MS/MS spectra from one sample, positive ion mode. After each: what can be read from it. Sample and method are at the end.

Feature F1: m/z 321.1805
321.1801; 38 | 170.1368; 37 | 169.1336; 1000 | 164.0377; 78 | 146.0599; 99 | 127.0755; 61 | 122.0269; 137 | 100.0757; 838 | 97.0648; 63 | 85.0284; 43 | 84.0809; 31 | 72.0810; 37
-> Tentative formulas, best first: C17H25N2O4+, score 0.53. Under C17H25N2O4+: fragments: 169.1336 C9H17N2O+, 146.0599 C9H8NO+, 127.0755 C7H11O2+, 100.0757 C5H10NO+, 97.0648 C6H9O+, 85.0284 C4H5O2+. It comes off at 64 s.

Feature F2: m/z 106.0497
106.0498; 59 <C3H8NO3+ (precursor)> | 98.0236; 34 | 96.0524; 32 | 95.0491; 239 | 91.0541; 30 | 88.0394; 201 <C3H6NO2+> | 79.0544; 86 | 77.0129; 46 | 70.0290; 30 | 69.0338; 40 | 62.9903; 30 | 60.0448; 1000 <C2H6NO+> | 58.0656; 40 | 53.0391; 32
-> Likely SERINE, NC(CO)C(=O)O (C3H7NO3, [M+H]+). Likely class: Carboxylic acids and derivatives. It comes off at 68 s.
Structure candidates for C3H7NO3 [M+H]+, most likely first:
- SERINE, NC(CO)C(=O)O 0.81
- none of these 0.19

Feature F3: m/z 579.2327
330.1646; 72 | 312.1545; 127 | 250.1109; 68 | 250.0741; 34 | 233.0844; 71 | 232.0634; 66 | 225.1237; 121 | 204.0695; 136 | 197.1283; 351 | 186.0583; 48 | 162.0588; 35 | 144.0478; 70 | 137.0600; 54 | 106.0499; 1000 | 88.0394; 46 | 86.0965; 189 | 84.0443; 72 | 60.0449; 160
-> Low-mass fragments fit 106.0499 C3H8NO3+, 86.0965 C5H12N+, 84.0443 C4H6NO+, 60.0449 C2H6NO+. Often a marker: 86.0965 (leucine or isoleucine immonium); isomers are possible. It comes off at 66 s.

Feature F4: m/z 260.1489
260.1500; 256 <C12H22NO5+ (precursor)> | 242.1379; 218 <C12H20NO4+> | 242.0482; 128 | 197.1286; 642 | 188.0706; 141 | 179.0698; 215 <C10H11O3+> | 153.0660; 190 | 151.0755; 1000 <C9H11O2+> | 133.0650; 385 <C9H9O+> | 132.1019; 171 <C6H14NO2+> | 130.0865; 194 <C6H12NO2+> | 130.0498; 711 <C5H8NO3+> | 128.1070; 367 <C7H14NO+> | 125.0709; 361 | 112.0757; 162 <C6H10NO+> | 107.0492; 207 <C7H7O+> | 105.0698; 241 <C8H9+> | 97.0282; 123 <C5H5O2+> | 86.0966; 410 <C5H12N+> | 84.0808; 230 <C5H10N+> | 84.0445; 350 <C4H6NO+> | 61.0400; 171
-> Likely formula C12H21NO5 ([M+H]+, ion C12H22NO5+). A better scan would help confirm this. It comes off at 70 s.

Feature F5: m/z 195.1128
195.1130; 540 <C10H15N2O2+ (precursor)> | 177.9673; 59 | 177.1034; 54 | 167.1180; 242 <C9H15N2O+> | 153.1015; 44 <C8H13N2O+> | 153.0547; 436 | 152.0582; 91 | 149.1075; 74 <C9H13N2+> | 139.1230; 568 <C8H15N2+> | 138.0658; 48 | 135.0442; 113 <C8H7O2+> | 134.0601; 217 <C8H8NO+> | 133.0860; 44 | 125.0598; 206 <C7H9O2+> | 121.0285; 147 <C7H5O2+> | 120.0445; 1000 <C7H6NO+> | 111.0441; 101 <C6H7O2+> | 110.0966; 43 <C7H12N+> | 93.0698; 46 <C7H9+> | 89.0598; 208 | 79.0544; 43 <C6H7+> | 70.0654; 58 <C4H8N+>
-> Likely formula C10H14N2O2 ([M+H]+, ion C10H15N2O2+). It comes off at 69 s.

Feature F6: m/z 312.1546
312.1550; 513 <C14H22N3O5+ (precursor)> | 252.1593; 453 | 242.0333; 81 | 225.1233; 351 <C11H17N2O3+> | 224.0231; 430 | 211.1083; 128 <C10H15N2O3+> | 208.0974; 79 <C11H14NO3+> | 201.1231; 273 <C9H17N2O3+> | 197.1283; 317 <C10H17N2O2+> | 180.0881; 363 | 169.1335; 353 <C9H17N2O+> | 169.0977; 153 <C8H13N2O2+> | 141.1021; 220 <C7H13N2O+> | 130.0498; 83 <C5H8NO3+> | 116.0338; 127 <C4H6NO3+> | 100.0756; 313 <C5H10NO+> | 88.0394; 493 <C3H6NO2+> | 86.0965; 1000 <C5H12N+> | 85.0285; 147 <C4H5O2+> | 84.0445; 262 <C4H6NO+> | 61.0401; 86 | 60.0448; 167 <C2H6NO+>
-> Ion formula probably C14H22N3O5+. Another ion of the same compound would help confirm this. It comes off at 65 s.

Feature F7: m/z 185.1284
185.1285; 182 <C9H17N2O2+ (precursor)> | 163.0026; 43 | 144.0478; 45 | 143.1180; 140 <C7H15N2O+> | 139.1117; 27 | 138.1278; 55 | 135.0077; 29 | 129.1022; 40 | 127.0947; 34 | 126.0914; 1000 <C7H12NO+> | 125.1074; 259 <C7H13N2+> | 125.0963; 49 <C8H13O+> | 116.9970; 22 | 107.0857; 25 | 100.0757; 72 <C5H10NO+> | 98.0600; 73 <C5H8NO+> | 93.0699; 25 | 85.0285; 32 | 84.9598; 74
-> Likely formula C9H16N2O2 ([M+H]+, ion C9H17N2O2+). It comes off at 67 s.
Structure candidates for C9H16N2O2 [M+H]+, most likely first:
- N-[3-(2-oxopyrrolidin-1-yl)propyl]acetamide, CC(=O)NCCCN1CCCC1=O 0.38
- none of these 0.62

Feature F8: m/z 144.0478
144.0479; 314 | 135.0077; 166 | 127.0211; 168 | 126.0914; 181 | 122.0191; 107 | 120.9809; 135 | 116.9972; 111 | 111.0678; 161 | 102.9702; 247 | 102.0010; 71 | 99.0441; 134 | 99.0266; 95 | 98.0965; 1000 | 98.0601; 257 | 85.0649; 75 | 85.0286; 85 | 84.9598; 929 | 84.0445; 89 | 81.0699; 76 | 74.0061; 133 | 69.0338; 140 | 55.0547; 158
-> Ion formula probably C6H10NOS+. It comes off at 63 s.

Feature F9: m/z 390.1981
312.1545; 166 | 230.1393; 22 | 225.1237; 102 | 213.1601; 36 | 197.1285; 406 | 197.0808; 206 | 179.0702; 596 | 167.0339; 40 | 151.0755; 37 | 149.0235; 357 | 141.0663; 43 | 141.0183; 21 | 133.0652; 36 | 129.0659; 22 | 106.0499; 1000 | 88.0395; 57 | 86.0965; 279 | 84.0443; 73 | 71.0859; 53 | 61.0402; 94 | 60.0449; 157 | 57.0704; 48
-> Low-mass fragments fit 106.0499 C3H8NO3+, 88.0395 C3H6NO2+, 86.0965 C5H12N+, 84.0443 C4H6NO+, 71.0859 C5H11+, 60.0449 C2H6NO+. Often a marker: 86.0965 (leucine or isoleucine immonium); isomers are possible. It comes off at 67 s.

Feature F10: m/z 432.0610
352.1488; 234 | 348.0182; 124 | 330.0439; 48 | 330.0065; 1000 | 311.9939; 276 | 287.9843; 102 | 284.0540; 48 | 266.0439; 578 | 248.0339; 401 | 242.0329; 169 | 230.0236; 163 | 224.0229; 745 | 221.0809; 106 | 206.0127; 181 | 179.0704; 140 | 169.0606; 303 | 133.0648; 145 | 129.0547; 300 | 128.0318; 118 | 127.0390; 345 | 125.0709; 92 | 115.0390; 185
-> Low-mass fragments fit 169.0606 C7H9N2O3+, 129.0547 C6H9O3+, 127.0390 C6H7O3+, 125.0709 C6H9N2O+, 115.0390 C5H7O3+. It comes off at 64 s.

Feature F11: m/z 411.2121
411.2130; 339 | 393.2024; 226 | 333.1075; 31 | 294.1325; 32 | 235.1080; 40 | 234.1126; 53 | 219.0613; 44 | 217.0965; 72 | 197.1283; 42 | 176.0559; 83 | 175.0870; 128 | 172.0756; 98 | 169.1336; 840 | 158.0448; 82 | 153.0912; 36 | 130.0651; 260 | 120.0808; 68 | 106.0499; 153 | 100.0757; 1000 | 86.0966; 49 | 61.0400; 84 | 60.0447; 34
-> Tentative formulas, best first: C20H31N2O7+, score 0.82. If right, neutral C20H30N2O7, [M+H]+. Under C20H31N2O7+: assigned ions: 393.2024 C20H29N2O6+, 234.1126 C13H16NO3+, 219.0613 C7H11N2O6+, 217.0965 C12H13N2O2+, 197.1283 C10H17N2O2+, 176.0559 C6H10NO5+, 175.0870 C10H11N2O+, 172.0756 C11H10NO+, 169.1336 C9H17N2O+, 158.0448 C6H8NO4+, 130.0651 C9H8N+, 120.0808 C8H10N+, 106.0499 C3H8NO3+, 100.0757 C5H10NO+, 86.0966 C5H12N+. Precursor loses H2O to 393.2024. It comes off at 64 s.

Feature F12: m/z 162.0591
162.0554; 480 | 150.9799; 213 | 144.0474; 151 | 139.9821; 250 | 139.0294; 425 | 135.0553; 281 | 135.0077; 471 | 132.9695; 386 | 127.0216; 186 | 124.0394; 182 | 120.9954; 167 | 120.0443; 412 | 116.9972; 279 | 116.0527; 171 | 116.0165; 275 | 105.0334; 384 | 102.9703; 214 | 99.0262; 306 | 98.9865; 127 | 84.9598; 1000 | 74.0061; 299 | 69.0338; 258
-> Ion formula probably C6H12NO2S+. A better scan would help confirm this. Much of the strong signal is not assigned to this ion. It comes off at 62 s.

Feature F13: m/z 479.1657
479.1672; 407 <C22H27N2O10+ (precursor)> | 303.1325; 119 <C16H19N2O4+> | 286.1254; 73 | 285.1231; 1000 <C16H17N2O3+> | 267.1117; 20 | 207.0921; 88 <C14H11N2+> | 196.0952; 24 | 195.0919; 649 <C13H11N2+> | 151.0871; 31 | 149.0599; 65 <C9H9O2+> | 135.0638; 134 | 134.0600; 689 <C8H8NO+>
-> Ion formula probably C22H27N2O10+. It comes off at 67 s.
Structure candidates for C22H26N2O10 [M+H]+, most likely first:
- O=C(O)C1OC(OC(CC(O)C(O)CO)c2nccc3c2[nH]c2ccccc23)C(O)C(O)C1O (in silico) 0.09
- O=C(O)C1OC(OC(CC(O)c2nccc3c2[nH]c2ccccc23)C(O)CO)C(O)C(O)C1O (in silico) 0.04
- none of these 0.87

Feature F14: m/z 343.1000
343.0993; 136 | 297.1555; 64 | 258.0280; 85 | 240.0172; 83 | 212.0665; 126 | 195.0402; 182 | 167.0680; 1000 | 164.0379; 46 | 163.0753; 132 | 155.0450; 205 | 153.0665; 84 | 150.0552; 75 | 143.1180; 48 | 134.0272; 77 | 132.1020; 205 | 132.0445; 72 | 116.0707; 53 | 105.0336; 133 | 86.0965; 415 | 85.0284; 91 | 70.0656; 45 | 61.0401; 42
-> Precursor loses C6H8O6 to 167.0680. Low-mass fragments fit 155.0450 C6H7N2O3+, 132.1020 C6H14NO2+, 116.0707 C5H10NO2+, 86.0965 C5H12N+, 85.0284 C4H5O2+. Often a marker: 86.0965 (leucine or isoleucine immonium); isomers are possible. It comes off at 70 s.

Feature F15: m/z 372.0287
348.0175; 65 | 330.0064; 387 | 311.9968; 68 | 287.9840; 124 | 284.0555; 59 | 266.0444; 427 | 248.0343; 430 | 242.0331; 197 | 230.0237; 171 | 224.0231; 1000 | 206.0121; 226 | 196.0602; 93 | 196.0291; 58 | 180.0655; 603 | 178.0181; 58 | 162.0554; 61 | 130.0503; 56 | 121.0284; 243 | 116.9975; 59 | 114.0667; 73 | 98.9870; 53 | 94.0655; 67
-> Low-mass fragments fit 130.0503 C5H8NO3+, 94.0655 C6H8N+. It comes off at 63 s.

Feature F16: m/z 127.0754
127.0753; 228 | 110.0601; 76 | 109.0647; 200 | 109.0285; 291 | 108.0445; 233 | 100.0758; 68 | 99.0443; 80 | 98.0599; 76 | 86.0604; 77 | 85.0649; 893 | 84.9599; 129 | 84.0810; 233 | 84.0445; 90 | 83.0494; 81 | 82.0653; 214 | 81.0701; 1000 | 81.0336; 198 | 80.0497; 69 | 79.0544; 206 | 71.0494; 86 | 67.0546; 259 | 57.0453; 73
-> Precursor loses H2O to 109.0647, C2H2O to 85.0649, CH2O2 to 81.0701, C2H4O2 to 67.0546. Low-mass fragments fit 109.0647 C7H9O+, 99.0443 C5H7O2+, 86.0604 C4H8NO+, 85.0649 C5H9O+, 84.0445 C4H6NO+, 83.0494 C5H7O+, 82.0653 C5H8N+, 81.0701 C6H9+, 81.0336 C5H5O+, 80.0497 C5H6N+, 79.0544 C6H7+, 71.0494 C4H7O+, 67.0546 C5H7+, 57.0453 C2H5N2+. It comes off at 67 s.

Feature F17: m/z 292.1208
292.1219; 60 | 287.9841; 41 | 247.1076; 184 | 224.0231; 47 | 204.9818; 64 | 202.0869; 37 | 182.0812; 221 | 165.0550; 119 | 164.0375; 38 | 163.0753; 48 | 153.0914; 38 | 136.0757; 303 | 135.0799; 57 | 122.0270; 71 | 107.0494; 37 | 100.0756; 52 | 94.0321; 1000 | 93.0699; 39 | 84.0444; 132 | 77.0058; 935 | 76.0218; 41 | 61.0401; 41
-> Tentative formulas, best first: C12H22NO5S+, score 0.65. If right, neutral C12H21NO5S, [M+H]+. Under C12H22NO5S+: main product ions: 182.0812 C9H12NO3+, 165.0550 C9H9O3+, 163.0753 C10H11O2+, 136.0757 C8H10NO+, 135.0799 C9H11O+, 122.0270 C3H8NO2S+, 100.0756 C5H10NO+, 94.0321 C2H8NOS+, 84.0444 C4H6NO+, 77.0058 C2H5OS+, 76.0218 C2H6NS+. It comes off at 68 s.

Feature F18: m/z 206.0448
206.0449; 933 <C10H8NO4+ (precursor)> | 189.0742; 88 | 188.0706; 370 | 179.0535; 47 | 178.0499; 1000 <C9H8NO3+> | 163.0027; 84 | 159.0918; 32 | 147.0635; 48 | 146.0601; 298 | 144.0809; 48 | 136.0758; 22 | 135.0075; 25 | 132.0807; 22 | 132.0442; 31 | 129.0545; 26 | 118.0651; 36 | 116.9970; 20 | 87.0441; 27 | 84.9598; 49
-> Likely xanthurenic acid, O=C(O)c1cc(O)c2cccc(O)c2n1 (C10H7NO4, [M+H]+). Likely class: Quinolines and derivatives. It comes off at 66 s.
Structure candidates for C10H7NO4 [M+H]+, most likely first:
- xanthurenic acid, O=C(O)c1cc(O)c2cccc(O)c2n1 0.74
- none of these 0.26

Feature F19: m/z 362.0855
362.0854; 200 <C15H17NNaO8+ (precursor)> | 307.1659; 62 | 259.0384; 69 | 219.0801; 68 | 199.0980; 146 | 199.0212; 139 <C6H8NaO6+> | 186.0534; 480 <C9H9NNaO2+> | 185.0559; 104 | 171.0769; 469 | 169.0861; 59 <C9H13O3+> | 169.0493; 244 <C8H9O4+> | 160.0607; 187 <C6H10NO4+> | 151.0758; 150 <C9H11O2+> | 151.0390; 182 <C8H7O3+> | 132.1016; 110 | 126.0550; 59 <C6H8NO2+> | 125.0598; 55 <C7H9O2+> | 116.0706; 1000 <C5H10NO2+> | 114.0661; 180 | 86.0968; 244 <C5H12N+> | 85.0285; 174 <C4H5O2+> | 70.0655; 207 <C4H8N+>
-> Ion formula probably C15H17NNaO8+. A better scan would help confirm this. It comes off at 68 s.

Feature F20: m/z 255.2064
255.2068; 98 <C14H27N2O2+ (precursor)> | 238.1046; 83 | 220.1092; 95 | 209.1288; 114 | 208.1444; 51 | 195.1135; 74 | 170.1368; 50 | 169.1336; 1000 <C9H17N2O+> | 167.1179; 126 <C9H15N2O+> | 162.0581; 203 | 156.0769; 341 | 150.0918; 76 | 146.0603; 49 | 134.0600; 76 <C8H8NO+> | 122.0602; 65 <C7H8NO+> | 110.0713; 417 | 110.0600; 185 <C6H8NO+> | 105.0335; 53 <C7H5O+> | 100.0757; 841 <C5H10NO+> | 98.0601; 72 <C5H8NO+> | 84.0809; 120 <C5H10N+> | 61.0401; 64
-> Ion formula probably C14H27N2O2+. It comes off at 70 s.

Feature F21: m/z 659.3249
330.1655; 93 <C14H24N3O6+> | 312.1548; 150 <C14H22N3O5+> | 225.1234; 99 <C11H17N2O3+> | 197.1285; 342 <C10H17N2O2+> | 141.0661; 25 | 129.0658; 28 | 106.0499; 1000 <C3H8NO3+> | 88.0394; 60 <C3H6NO2+> | 86.0966; 150 <C5H12N+> | 84.0445; 36 | 60.0448; 160 <C2H6NO+>
-> Ion formula probably C28H47N6O12+. It comes off at 68 s.
Structure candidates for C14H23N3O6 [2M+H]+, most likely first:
- CC(C)CC(NC(=O)C1CCC(=O)N1)C(=O)NC(CO)C(=O)O (in silico) 0.20
- none of these 0.80

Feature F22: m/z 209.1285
209.1287; 1000 <C11H17N2O2+ (precursor)> | 191.0698; 33 | 168.9725; 25 | 164.0705; 28 <C9H10NO2+> | 163.0754; 66 <C10H11O2+> | 162.0583; 92 | 158.9881; 40 | 153.0658; 26 <C7H9N2O2+> | 149.1075; 30 <C9H13N2+> | 149.0598; 127 <C9H9O2+> | 147.0914; 80 <C9H11N2+> | 135.0439; 31 <C8H7O2+> | 125.0709; 162 <C6H9N2O+> | 119.0161; 45 | 109.0762; 52 <C6H9N2+> | 105.0335; 381 <C7H5O+> | 98.0600; 163 <C5H8NO+> | 96.0443; 69 <C5H6NO+> | 88.0392; 33 <C3H6NO2+> | 84.0808; 29 <C5H10N+> | 81.0699; 32 <C6H9+> | 55.0548; 41 <C4H7+>
-> Ion formula probably C11H17N2O2+. It comes off at 69 s.

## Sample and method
Source: Homo sapiens
Instrument: Q Exactive
Run details: material: urine; method: C18 RP-UHPLC, positive mode, Q Exactive
Project: IIN - Seed Urine Data
